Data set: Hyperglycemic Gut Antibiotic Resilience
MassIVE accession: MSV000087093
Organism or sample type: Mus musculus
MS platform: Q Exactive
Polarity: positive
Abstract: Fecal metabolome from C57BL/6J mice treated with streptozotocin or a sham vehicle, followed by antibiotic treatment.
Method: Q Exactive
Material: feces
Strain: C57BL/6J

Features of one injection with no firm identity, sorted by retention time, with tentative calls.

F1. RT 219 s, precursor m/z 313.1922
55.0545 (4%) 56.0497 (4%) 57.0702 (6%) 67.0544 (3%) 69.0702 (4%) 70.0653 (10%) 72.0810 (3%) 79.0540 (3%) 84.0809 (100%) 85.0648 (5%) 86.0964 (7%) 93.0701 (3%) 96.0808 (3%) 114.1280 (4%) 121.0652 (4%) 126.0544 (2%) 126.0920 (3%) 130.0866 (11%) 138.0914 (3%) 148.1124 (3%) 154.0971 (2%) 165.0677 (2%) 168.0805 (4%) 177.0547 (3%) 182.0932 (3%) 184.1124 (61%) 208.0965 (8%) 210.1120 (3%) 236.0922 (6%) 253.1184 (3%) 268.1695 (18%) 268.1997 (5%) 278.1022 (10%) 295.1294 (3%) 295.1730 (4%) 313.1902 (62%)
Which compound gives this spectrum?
Neutral losses: CH3NO to 268.1695. Small ions: 130.0866 C6H12NO2+, 86.0964 C5H12N+, 85.0648 C5H9O+, 84.0809 C5H10N+, 70.0653 C4H8N+, 57.0702 C4H9+. Candidate ion formulas, none certain: C19H25N2O2+ (80% of fragment height). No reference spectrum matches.

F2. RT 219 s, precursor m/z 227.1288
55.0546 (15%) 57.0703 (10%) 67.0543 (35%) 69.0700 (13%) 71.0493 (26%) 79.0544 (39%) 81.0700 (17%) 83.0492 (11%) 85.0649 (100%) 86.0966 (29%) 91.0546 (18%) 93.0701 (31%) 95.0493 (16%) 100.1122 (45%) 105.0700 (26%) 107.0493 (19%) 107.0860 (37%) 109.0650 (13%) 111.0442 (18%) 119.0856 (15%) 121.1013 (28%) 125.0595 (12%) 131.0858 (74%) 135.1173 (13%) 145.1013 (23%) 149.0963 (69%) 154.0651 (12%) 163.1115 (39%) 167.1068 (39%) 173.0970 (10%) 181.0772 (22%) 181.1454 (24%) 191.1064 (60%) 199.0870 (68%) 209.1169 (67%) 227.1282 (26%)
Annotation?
Neutral losses: 2 H2O to 191.1064, C2H4O2 to 167.1068, CH2O2 + H2O to 163.1115, C6H10O4 to 81.0700. Small ions: 149.0963 C10H13O+, 135.1173 C10H15+, 121.1013 C9H13+, 119.0856 C9H11+, 111.0442 C6H7O2+, 109.0650 C7H9O+, 107.0860 C8H11+, 107.0493 C7H7O+, 105.0700 C8H9+, 95.0493 C6H7O+, 93.0701 C7H9+, 91.0546 C7H7+, 86.0966 C5H12N+, 85.0649 C5H9O+, 83.0492 C5H7O+, 81.0700 C6H9+, 79.0544 C6H7+, 71.0493 C4H7O+, 69.0700 C5H9+, 67.0543 C5H7+, 57.0703 C4H9+, 55.0546 C4H7+. No confident formula. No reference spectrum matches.

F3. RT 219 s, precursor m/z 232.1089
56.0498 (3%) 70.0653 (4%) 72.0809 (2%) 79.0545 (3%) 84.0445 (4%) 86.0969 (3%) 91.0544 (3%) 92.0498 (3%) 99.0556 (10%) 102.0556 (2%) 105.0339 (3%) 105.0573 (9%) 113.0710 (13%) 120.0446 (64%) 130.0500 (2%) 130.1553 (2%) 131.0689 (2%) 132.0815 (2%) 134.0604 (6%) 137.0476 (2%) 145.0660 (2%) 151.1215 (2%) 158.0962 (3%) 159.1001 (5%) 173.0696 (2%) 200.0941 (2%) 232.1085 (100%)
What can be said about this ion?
Composition C12H14N3O2+; not identified further. A better scan would help confirm this. Confidence 0.94.
Annotated peaks: 232.1085 = precursor | 158.0962 = C11H12N+ loss of CH2N2O2 | 134.0604 = C8H8NO+ loss of C4H6N2O | 120.0446 = C7H6NO+ loss of C5H8N2O | 113.0710 = C5H9N2O+ loss of C7H5NO | 105.0573 = C7H7N+• | 105.0339 = C7H5O+ loss of C5H9N3O | 99.0556 = C4H7N2O+ loss of C8H7NO | 92.0498 = C6H6N+ loss of C6H8N2O2 | 91.0544 = C7H7+ loss of C5H7N3O2 | 84.0445 = C4H6NO+ loss of C8H8N2O | 79.0545 = C6H7+ loss of C6H7N3O2 | 70.0653 = C4H8N+ loss of C8H6N2O2 | 56.0498 = C3H6N+ loss of C9H8N2O2
